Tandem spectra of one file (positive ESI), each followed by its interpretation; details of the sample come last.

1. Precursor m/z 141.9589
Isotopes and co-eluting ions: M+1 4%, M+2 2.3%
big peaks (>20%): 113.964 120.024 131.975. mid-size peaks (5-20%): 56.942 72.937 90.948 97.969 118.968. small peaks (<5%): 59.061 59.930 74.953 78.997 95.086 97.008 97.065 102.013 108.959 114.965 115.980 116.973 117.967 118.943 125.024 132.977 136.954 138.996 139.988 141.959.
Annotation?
Reads as inorganic or metal-containing ion. Estimated probability 0.80. Retention 2.6 min. Collision energy 30.

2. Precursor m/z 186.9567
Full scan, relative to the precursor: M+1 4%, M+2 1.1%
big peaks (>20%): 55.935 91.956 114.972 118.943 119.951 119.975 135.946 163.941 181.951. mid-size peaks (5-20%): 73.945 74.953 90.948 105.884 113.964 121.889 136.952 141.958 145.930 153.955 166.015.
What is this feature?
Reads as inorganic or metal-containing ion. Estimated probability 0.80. Retention 2.6 min. Collision energy 30.

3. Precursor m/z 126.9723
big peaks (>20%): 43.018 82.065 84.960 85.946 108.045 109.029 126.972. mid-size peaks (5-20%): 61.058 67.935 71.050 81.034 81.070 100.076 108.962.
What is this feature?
Reads as inorganic or metal-containing ion. Estimated probability 0.80. The spectrum may be mixed. Retention 2.6 min. Collision energy 30.

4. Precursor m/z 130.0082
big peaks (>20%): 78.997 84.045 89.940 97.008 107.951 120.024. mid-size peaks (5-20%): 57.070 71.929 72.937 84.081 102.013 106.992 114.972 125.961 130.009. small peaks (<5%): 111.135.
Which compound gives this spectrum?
Likely aluminium adduct ion: AlC3H5NO3+. Estimated probability 0.52. The spectrum may be mixed. Retention 2.6 min. Collision energy 30.

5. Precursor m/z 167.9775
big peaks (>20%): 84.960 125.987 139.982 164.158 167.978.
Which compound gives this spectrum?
Reads as inorganic or metal-containing ion. Estimated probability 0.65. Retention 2.6 min. Collision energy 30.

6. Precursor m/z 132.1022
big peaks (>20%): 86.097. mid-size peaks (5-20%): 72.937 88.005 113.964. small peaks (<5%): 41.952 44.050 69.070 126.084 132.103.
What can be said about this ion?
Tentatively Isoleucine, CCC(C)C(N)C(=O)O or a related isomer (C6H13NO2, [M+H]+). Estimated probability 0.59. The spectrum may be mixed. Retention 2.6 min. Collision energy 30.
Possible structures for C6H13NO2 [M+H]+ (probability): 0.59 Isoleucine, CCC(C)C(N)C(=O)O; 0.06 Leucine, CC(C)CC(N)C(=O)O; 0.35 not listed
Peak assignments: 132.103 precursor; 86.097 C5H12N+; 69.070 C5H9+; 44.050 C2H6N+

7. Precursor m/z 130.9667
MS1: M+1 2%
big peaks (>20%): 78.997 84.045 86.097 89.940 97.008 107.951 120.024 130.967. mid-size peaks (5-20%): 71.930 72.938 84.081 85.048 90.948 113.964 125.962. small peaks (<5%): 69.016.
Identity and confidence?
No formula scored well. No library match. Retention 2.6 min. Collision energy 30.

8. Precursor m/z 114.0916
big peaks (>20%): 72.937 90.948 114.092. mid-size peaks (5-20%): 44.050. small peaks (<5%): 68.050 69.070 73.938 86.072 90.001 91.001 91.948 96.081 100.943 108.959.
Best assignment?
Tentative composition C6H12NO+. Some main peaks are unassigned, so the spectrum may be mixed. The spectrum may be mixed. Retention 2.6 min. Collision energy 30.

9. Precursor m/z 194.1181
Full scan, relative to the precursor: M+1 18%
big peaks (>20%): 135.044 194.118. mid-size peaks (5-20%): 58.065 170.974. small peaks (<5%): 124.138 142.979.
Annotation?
Tentatively (4-carboxyphenyl)methyl-trimethylazanium, C[N+](C)(C)Cc1ccc(C(=O)O)cc1 (C11H16NO2, [M]+). Estimated probability 0.57. Retention 2.6 min. Collision energy 30.
Possible structures for C11H16NO2 [M]+ (probability): 0.57 (4-carboxyphenyl)methyl-trimethylazanium, C[N+](C)(C)Cc1ccc(C(=O)O)cc1; 0.06 (3-carboxyphenyl)methyl-trimethylazanium, C[N+](C)(C)Cc1cccc(C(=O)O)c1; 0.37 not listed
Peak assignments: 194.118 precursor; 135.044 C8H7O2+; 58.065 C3H8N+

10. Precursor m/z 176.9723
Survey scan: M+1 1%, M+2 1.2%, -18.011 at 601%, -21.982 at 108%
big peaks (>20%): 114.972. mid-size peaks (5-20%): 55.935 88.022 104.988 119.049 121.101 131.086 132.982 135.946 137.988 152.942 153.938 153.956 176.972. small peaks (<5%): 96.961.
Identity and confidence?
Reads as inorganic or metal-containing ion. Estimated probability 0.80. Retention 2.6 min. Collision energy 30.

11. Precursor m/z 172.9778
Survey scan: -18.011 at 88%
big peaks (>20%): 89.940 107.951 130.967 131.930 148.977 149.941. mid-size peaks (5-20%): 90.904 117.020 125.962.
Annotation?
Reads as inorganic or metal-containing ion. Estimated probability 0.80. Retention 2.6 min. Collision energy 30.

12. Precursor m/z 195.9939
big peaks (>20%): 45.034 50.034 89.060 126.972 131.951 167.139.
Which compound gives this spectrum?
Reads as inorganic or metal-containing ion. A better scan would help confirm this. Estimated probability 0.78. Retention 2.6 min. Collision energy 30.

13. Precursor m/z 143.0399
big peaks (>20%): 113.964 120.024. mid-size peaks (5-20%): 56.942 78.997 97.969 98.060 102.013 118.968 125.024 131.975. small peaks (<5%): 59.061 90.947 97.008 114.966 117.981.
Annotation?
By mass alone: 98.060 C5H8NO+. No formula scored well. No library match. The spectrum may be mixed. Retention 2.6 min. Collision energy 30.

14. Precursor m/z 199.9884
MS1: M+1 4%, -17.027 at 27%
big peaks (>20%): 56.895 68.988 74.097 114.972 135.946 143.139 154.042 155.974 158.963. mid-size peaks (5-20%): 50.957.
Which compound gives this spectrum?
Reads as metal adduct ion. Estimated probability 0.54. Retention 2.6 min. Collision energy 30.

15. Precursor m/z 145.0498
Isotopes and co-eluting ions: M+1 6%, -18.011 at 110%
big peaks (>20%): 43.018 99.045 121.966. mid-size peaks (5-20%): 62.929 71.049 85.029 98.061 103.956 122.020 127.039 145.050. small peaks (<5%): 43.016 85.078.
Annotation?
Composition C6H9O4+; not identified further. Some main peaks are unassigned, so the spectrum may be mixed. Retention 2.6 min. Collision energy 30.

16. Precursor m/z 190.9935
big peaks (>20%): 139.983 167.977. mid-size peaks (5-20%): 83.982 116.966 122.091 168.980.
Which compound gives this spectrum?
Reads as inorganic or metal-containing ion. Estimated probability 0.80. Retention 2.6 min. Collision energy 30.

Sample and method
MS platform: Thermo Orbitrap Exploris 120
Material: sterilized milk culture
Group: thermophile
Strain: isolate GR1
Method: positive ion mode
Treatment: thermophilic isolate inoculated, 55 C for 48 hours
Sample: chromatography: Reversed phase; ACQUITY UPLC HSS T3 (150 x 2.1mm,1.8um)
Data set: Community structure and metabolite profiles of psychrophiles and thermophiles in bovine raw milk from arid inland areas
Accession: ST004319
